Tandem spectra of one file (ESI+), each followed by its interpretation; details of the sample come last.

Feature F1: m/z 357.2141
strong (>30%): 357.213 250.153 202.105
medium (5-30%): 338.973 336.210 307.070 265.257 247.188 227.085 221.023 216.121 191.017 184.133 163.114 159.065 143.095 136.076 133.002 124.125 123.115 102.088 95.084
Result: Best ion formula, uncertain: C15H33O9+. The call may need more than this one scan. Retention 192 s.

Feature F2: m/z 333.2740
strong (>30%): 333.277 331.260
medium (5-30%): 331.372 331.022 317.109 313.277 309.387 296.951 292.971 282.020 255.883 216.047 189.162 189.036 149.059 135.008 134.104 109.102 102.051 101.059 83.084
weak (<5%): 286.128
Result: Best ion formula, uncertain: C20H38NaO2+. Another ion of the same compound would help confirm this. Retention 141 s.

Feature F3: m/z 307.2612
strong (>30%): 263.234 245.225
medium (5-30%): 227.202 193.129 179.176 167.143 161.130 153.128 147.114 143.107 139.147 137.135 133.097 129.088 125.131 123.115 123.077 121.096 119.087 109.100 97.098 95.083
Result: Best ion formula, uncertain: C20H35O2+. Retention 39 s.
Annotated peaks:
109.100 = C8H13+
119.087 = C9H11+
123.115 = C9H15+
139.147 = C10H19+
143.107 = C8H15O2+
153.128 = C10H17O+
167.143 = C11H19O+
227.202 = C14H27O2+ (C6H8 lost)
245.225 = C18H29+ (C2H6O2 lost)
263.234 = C18H31O+ (C2H4O lost)

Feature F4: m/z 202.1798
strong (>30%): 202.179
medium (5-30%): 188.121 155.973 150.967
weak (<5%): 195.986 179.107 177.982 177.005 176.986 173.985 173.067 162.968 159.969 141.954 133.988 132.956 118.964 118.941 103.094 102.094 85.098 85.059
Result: Best ion formula, uncertain: C11H24NO2+. Retention 19 s.

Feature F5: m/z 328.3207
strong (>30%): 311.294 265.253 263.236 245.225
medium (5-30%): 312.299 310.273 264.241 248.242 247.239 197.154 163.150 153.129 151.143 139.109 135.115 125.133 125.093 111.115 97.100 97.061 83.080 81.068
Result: Best ion formula, uncertain: C20H42NO2+. Much of the strong signal is not assigned to this ion. Retention 16 s.

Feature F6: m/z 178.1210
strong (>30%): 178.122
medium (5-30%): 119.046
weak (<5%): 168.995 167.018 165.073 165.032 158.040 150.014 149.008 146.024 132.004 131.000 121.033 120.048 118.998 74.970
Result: Best ion formula, uncertain: C11H16NO+. A better scan would help confirm this. Retention 98 s.

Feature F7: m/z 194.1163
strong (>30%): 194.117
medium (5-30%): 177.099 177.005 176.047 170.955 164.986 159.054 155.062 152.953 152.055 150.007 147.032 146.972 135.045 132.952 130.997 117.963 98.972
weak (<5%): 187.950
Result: Best ion formula, uncertain: C11H16NO2+. A better scan would help confirm this. Much of the strong signal is not assigned to this ion. Retention 238 s.

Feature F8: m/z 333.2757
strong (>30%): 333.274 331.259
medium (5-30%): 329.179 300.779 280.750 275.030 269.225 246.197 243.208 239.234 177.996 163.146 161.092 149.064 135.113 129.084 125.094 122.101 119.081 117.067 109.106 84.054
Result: The ion is C20H38NaO2+. Another ion of the same compound would help confirm this. Retention 22 s.

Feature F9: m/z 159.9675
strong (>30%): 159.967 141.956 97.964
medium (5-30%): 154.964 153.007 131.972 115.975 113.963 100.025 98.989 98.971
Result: Reads as inorganic or metal-containing ion. Retention 24 s.

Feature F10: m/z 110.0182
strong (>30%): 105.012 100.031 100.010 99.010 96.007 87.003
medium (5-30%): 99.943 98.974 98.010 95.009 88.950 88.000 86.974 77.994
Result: Probably not a sample metabolite as such: magnesium adduct ion, MgC2H7O2Na+. Retention 114 s.

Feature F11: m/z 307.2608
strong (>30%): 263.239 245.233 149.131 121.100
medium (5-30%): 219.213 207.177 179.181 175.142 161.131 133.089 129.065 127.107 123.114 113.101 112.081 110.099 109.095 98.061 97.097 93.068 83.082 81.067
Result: Best ion formula, uncertain: C20H35O2+. Much of the strong signal is not assigned to this ion. Retention 83 s.

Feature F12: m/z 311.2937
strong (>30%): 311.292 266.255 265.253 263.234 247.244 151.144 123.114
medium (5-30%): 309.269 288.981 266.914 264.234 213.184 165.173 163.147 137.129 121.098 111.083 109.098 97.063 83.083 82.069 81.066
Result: The ion is C20H39O2+. Much of the strong signal is not assigned to this ion. Retention 147 s.

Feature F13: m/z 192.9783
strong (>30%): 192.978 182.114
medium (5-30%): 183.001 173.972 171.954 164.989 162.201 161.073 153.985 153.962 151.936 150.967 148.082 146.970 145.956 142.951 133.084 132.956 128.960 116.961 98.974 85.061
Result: Mass differences fit C2H2O to 150.967, C2H4O2 to 132.956. Retention 35 s.

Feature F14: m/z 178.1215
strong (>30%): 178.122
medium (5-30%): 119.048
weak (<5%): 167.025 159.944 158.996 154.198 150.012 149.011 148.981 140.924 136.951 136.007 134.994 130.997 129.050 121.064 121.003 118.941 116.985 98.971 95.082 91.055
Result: The ion is C11H16NO+. A better scan would help confirm this. Retention 19 s.
Annotated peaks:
91.055 = C7H7+ (C4H9NO lost)
119.048 = C8H7O+ (C3H9N lost)
121.064 = C8H9O+ (C3H7N lost)
178.122 = precursor
Chance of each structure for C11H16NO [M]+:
trimethyl(phenacyl)azanium, C[N+](C)(C)CC(=O)c1ccccc1 (0.14)
trimethyl-(4-methylbenzoyl)azanium, Cc1ccc(C(=O)[N+](C)(C)C)cc1 (0.09)
(2-formylphenyl)methyl-trimethylazanium, C[N+](C)(C)Cc1ccccc1C=O (0.08)
[(E)-2-(4-hydroxyphenyl)ethenyl]-trimethylazanium, C[N+](C)(C)C=Cc1ccc(O)cc1 (0.04)
other (0.65)

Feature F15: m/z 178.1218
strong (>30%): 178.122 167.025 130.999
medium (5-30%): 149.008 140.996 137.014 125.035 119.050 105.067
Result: Best ion formula, uncertain: C11H16NO+. Much of the strong signal is not assigned to this ion. Retention 266 s.

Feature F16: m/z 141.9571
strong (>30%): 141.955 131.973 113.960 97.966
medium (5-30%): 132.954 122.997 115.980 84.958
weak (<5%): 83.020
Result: Reads as inorganic or metal-containing ion. Retention 26 s.

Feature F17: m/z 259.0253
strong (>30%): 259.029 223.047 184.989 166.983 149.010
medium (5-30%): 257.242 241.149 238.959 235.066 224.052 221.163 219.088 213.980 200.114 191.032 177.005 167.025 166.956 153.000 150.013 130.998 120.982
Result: Probably not a sample metabolite as such: iron adduct ion, FeC9H15O5+. A better scan would help confirm this. Retention 261 s.

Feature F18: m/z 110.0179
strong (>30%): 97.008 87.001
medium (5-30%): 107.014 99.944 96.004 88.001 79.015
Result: Probably not a sample metabolite as such: magnesium adduct ion, MgC2H7O2Na+. A better scan would help confirm this. Retention 278 s.

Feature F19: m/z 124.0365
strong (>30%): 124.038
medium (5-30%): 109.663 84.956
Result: Reads as inorganic or metal-containing ion. A better scan would help confirm this. Retention 85 s.

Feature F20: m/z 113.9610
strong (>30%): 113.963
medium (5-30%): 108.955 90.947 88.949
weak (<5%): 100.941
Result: Reads as inorganic or metal-containing ion. A better scan would help confirm this. Retention 132 s.

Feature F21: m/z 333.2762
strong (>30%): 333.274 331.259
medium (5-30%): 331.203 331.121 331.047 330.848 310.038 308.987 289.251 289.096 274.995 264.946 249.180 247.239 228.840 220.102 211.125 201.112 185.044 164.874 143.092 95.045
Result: The ion is C20H38NaO2+. Another ion of the same compound would help confirm this. Retention 253 s.

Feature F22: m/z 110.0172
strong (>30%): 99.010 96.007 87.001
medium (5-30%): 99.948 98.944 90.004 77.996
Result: Probably not a sample metabolite as such: magnesium adduct ion, MgC2H7O2Na+. Retention 190 s.

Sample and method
Acquired on: maXis
Study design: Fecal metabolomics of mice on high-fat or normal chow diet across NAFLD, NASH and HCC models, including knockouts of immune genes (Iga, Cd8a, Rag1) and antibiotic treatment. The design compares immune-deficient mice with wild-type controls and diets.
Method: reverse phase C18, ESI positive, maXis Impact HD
Run type: blank
Study: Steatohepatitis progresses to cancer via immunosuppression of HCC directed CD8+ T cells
